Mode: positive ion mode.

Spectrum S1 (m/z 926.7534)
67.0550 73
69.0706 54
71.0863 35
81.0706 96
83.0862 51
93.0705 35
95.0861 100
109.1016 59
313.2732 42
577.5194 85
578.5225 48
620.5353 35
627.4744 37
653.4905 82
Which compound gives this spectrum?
Small ions: 109.1016 C8H13+, 95.0861 C7H11+, 93.0705 C7H9+, 83.0862 C6H11+, 81.0706 C6H9+, 71.0863 C5H11+, 69.0706 C5H9+, 67.0550 C5H7+. No confident formula. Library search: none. Retention time: 727 s.

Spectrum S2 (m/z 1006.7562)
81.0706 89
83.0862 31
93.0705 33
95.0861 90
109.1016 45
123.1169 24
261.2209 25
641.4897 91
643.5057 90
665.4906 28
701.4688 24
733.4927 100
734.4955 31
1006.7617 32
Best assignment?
Small ions: 123.1169 C9H15+, 109.1016 C8H13+, 95.0861 C7H11+, 93.0705 C7H9+, 83.0862 C6H11+, 81.0706 C6H9+. No confident formula. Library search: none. Retention time: 727 s.

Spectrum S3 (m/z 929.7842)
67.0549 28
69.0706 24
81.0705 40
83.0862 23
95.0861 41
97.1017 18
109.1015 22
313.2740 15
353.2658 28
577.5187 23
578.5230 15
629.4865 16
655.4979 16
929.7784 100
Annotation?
Small ions: 109.1015 C8H13+, 97.1017 C7H13+, 95.0861 C7H11+, 83.0862 C6H11+, 81.0705 C6H9+, 69.0706 C5H9+, 67.0549 C5H7+. No confident formula. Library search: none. Retention time: 727 s.

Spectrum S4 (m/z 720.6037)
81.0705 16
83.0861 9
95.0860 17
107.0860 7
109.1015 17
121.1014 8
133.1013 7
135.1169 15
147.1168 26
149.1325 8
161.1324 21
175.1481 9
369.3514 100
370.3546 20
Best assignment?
Small ions: 161.1324 C12H17+, 149.1325 C11H17+, 147.1168 C11H15+, 135.1169 C10H15+, 109.1015 C8H13+, 95.0860 C7H11+, 83.0861 C6H11+, 81.0705 C6H9+. No confident formula. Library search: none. Retention time: 727 s.

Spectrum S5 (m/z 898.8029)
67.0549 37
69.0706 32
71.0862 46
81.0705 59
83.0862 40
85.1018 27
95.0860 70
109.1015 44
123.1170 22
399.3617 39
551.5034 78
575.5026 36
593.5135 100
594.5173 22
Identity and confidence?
Small ions: 109.1015 C8H13+, 95.0860 C7H11+, 85.1018 C6H13+, 83.0862 C6H11+, 81.0705 C6H9+, 71.0862 C5H11+, 69.0706 C5H9+, 67.0549 C5H7+. No confident formula. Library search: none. Retention time: 727 s.

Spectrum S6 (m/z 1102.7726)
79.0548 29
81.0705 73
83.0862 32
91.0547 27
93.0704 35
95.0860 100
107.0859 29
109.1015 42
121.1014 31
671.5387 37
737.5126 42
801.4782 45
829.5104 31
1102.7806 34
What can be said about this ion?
Small ions: 121.1014 C9H13+, 109.1015 C8H13+, 107.0859 C8H11+, 95.0860 C7H11+, 93.0704 C7H9+, 83.0862 C6H11+, 81.0705 C6H9+, 79.0548 C6H7+. No confident formula. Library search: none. Retention time: 727 s.

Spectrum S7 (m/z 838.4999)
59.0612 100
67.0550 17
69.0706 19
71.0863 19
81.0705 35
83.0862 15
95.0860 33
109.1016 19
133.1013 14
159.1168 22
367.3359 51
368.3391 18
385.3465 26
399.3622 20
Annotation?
Small ions: 159.1168 C12H15+, 109.1016 C8H13+, 95.0860 C7H11+, 81.0705 C6H9+, 71.0863 C5H11+, 69.0706 C5H9+, 67.0550 C5H7+, 59.0612 C2H7N2+. No confident formula. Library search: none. Retention time: 727 s.

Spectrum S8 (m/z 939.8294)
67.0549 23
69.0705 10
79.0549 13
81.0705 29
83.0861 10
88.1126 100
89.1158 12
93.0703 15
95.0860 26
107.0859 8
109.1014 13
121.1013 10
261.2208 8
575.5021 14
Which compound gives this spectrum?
Tentative composition C56H111N2O8+. This ion alone may not settle the call. Retention time: 728 s.

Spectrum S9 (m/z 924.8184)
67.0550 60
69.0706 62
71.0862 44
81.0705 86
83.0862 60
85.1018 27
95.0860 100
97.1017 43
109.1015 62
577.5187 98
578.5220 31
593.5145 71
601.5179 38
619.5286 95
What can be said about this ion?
Small ions: 109.1015 C8H13+, 97.1017 C7H13+, 95.0860 C7H11+, 83.0862 C6H11+, 81.0705 C6H9+, 71.0862 C5H11+, 69.0706 C5H9+, 67.0550 C5H7+. No confident formula. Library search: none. Retention time: 728 s.

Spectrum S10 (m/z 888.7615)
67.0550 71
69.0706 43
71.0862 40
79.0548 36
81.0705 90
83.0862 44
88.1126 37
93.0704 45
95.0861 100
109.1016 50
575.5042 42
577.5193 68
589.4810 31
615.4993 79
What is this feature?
Peaks explained: 615.4993 C39H67O5+, 95.0861 C7H11+, 81.0705 C6H9+, 67.0550 C5H7+. Tentative composition C55H102NO7+. Retention time: 728 s.

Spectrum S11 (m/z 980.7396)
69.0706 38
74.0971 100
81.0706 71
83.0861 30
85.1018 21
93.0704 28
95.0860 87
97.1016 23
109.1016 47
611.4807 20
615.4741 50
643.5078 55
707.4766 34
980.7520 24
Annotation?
Small ions: 109.1016 C8H13+, 97.1016 C7H13+, 95.0860 C7H11+, 93.0704 C7H9+, 83.0861 C6H11+, 81.0706 C6H9+, 74.0971 C4H12N+, 69.0706 C5H9+. No confident formula. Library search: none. Retention time: 728 s.

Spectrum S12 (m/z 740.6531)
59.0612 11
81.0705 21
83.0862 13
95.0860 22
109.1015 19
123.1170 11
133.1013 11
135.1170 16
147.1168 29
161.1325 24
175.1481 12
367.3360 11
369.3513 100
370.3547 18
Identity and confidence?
Fragment formulas: 369.3513 C27H45+, 147.1168 C11H15+. Likely formula C48H82O4 ([M+NH4]+, ion C48H86NO4+). Retention time: 729 s.

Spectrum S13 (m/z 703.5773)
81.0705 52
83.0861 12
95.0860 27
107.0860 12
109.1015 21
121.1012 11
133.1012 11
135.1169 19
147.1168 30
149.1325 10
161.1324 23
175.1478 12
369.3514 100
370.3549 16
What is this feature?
Small ions: 161.1324 C12H17+, 147.1168 C11H15+, 135.1169 C10H15+, 109.1015 C8H13+, 107.0860 C8H11+, 95.0860 C7H11+, 83.0861 C6H11+, 81.0705 C6H9+. Ranked ion formulas (unconfirmed): C46H75N2O3+ (score 0.10, explains 100%). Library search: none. Retention time: 729 s.

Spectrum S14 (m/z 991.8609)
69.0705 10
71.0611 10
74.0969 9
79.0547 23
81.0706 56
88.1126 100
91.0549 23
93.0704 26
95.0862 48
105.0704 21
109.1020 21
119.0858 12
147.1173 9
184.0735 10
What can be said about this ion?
A weak lead: HexCer 54:4;O2, C60H111NO8, [M+NH4]+. A better scan would help confirm this. Retention time: 730 s.

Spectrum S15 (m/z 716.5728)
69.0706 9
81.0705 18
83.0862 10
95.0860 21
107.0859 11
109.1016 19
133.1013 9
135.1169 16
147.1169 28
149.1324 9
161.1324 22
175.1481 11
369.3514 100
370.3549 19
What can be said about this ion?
Small ions: 161.1324 C12H17+, 147.1169 C11H15+, 135.1169 C10H15+, 109.1016 C8H13+, 107.0859 C8H11+, 95.0860 C7H11+, 83.0862 C6H11+, 81.0705 C6H9+. No confident formula. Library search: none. Retention time: 730 s.

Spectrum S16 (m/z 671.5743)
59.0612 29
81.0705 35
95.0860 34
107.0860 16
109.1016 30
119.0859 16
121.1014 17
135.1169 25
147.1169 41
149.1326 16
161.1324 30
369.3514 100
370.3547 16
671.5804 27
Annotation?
Tentative composition C47H75O2+. This ion alone may not settle the call. Retention time: 730 s.

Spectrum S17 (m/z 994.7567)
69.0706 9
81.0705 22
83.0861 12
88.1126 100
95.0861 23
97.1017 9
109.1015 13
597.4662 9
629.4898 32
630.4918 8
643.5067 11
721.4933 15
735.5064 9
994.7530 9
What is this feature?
Small ions: 109.1015 C8H13+, 97.1017 C7H13+, 95.0861 C7H11+, 88.1126 C5H14N+, 83.0861 C6H11+, 81.0705 C6H9+, 69.0706 C5H9+. No confident formula. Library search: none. Retention time: 730 s.

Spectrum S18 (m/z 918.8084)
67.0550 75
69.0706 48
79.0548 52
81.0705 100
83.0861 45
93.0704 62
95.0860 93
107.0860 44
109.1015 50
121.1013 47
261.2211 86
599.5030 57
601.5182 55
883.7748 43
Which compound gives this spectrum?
Neutral losses: H2O + NH3 to 883.7748. Likely formula C57H104O7 ([M+NH4]+, ion C57H108NO7+). A better scan would help confirm this. Retention time: 731 s.

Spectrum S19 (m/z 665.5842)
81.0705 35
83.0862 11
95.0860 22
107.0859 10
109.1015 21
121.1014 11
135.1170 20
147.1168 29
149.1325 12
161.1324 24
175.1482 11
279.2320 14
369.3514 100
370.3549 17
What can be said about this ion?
Assigned ions: 369.3514 C27H45+, 81.0705 C6H9+. Likely formula C45H76O3 ([M+H]+, ion C45H77O3+). Class: Steroids and steroid derivatives. Retention time: 731 s.

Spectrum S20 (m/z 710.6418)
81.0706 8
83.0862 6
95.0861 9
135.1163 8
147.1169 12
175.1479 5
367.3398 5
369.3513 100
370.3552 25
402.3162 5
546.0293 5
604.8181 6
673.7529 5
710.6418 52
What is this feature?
A weak lead: CE 20:2;O, C47H80O3, [M+NH4]+. A better scan would help confirm this. Retention time: 732 s.

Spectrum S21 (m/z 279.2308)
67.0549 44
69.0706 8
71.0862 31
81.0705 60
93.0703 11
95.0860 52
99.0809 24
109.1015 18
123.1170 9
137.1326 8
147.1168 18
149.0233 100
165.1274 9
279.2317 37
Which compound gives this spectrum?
Peaks explained: 147.1168 C11H15+, 99.0809 C6H11O+, 95.0860 C7H11+, 81.0705 C6H9+, 71.0862 C5H11+, 67.0549 C5H7+. Ion formula C18H31O2+; adduct and structure open. Class: Fatty Acyls. Retention time: 732 s.

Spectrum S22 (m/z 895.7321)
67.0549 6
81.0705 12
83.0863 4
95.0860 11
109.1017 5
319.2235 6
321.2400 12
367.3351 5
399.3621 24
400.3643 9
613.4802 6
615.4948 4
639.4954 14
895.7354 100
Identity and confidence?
Peaks explained: 639.4954 C39H68NaO5+, 321.2400 C18H34NaO3+, 95.0860 C7H11+, 81.0705 C6H9+. Tentative composition C55H100NaO7+. Retention time: 732 s.

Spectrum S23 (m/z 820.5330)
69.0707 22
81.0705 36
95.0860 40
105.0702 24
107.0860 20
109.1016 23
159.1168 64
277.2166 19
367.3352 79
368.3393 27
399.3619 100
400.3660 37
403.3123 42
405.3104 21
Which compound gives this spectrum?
Small ions: 159.1168 C12H15+, 109.1016 C8H13+, 107.0860 C8H11+, 105.0702 C8H9+, 95.0860 C7H11+, 81.0705 C6H9+, 69.0707 C5H9+. No confident formula. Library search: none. Retention time: 732 s.

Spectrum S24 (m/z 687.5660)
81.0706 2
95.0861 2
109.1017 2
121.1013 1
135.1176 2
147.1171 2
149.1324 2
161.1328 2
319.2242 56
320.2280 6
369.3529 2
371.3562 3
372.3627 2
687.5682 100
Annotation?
Likely formula C45H76O3 ([M+Na]+, ion C45H76NaO3+). Retention time: 732 s.

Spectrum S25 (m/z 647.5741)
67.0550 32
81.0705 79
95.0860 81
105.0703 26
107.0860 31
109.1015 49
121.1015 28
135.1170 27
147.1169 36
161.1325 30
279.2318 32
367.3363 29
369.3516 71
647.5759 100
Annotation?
Peaks explained: 369.3516 C27H45+, 109.1015 C8H13+, 95.0860 C7H11+, 81.0705 C6H9+. A weak lead: CE 18:3, C45H74O2, [M+H]+. Retention time: 733 s.

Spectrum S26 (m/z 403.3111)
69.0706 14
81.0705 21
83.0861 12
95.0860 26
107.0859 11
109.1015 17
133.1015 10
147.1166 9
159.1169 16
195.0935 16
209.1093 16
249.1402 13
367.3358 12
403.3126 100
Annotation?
Neutral losses: HCl to 367.3358. Small ions: 159.1169 C12H15+, 133.1015 C10H13+, 109.1015 C8H13+, 107.0859 C8H11+, 95.0860 C7H11+, 83.0861 C6H11+, 81.0705 C6H9+, 69.0706 C5H9+. Ranked ion formulas (unconfirmed): C28H39N2+ (score 0.42, explains 95%). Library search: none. Retention time: 733 s.

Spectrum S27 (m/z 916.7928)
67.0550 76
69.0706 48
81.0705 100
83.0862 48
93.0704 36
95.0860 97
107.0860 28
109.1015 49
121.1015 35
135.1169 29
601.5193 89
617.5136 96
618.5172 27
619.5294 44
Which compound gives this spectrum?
Tentative composition C57H106NO7+. Retention time: 733 s.

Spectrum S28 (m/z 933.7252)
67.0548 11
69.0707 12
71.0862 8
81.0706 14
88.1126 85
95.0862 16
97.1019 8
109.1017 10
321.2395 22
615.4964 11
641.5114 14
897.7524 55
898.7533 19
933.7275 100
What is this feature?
Tentative composition C58H102KO6+. This ion alone may not settle the call. Retention time: 733 s.

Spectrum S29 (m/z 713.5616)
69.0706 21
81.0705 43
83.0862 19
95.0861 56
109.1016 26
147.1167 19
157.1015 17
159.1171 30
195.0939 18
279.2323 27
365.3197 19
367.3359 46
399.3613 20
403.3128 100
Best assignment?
Small ions: 159.1171 C12H15+, 157.1015 C12H13+, 147.1167 C11H15+, 109.1016 C8H13+, 95.0861 C7H11+, 83.0862 C6H11+, 81.0705 C6H9+, 69.0706 C5H9+. Ranked ion formulas (unconfirmed): C45H78O4P+ (score 0.13, explains 100%). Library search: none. Retention time: 734 s.

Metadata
Species: Homo sapiens
Extract: chloroform/methanol (2:1)
Material: plasma
Data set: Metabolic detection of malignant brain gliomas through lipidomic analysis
Tags: Malignant brain gliomas, Lipidomics
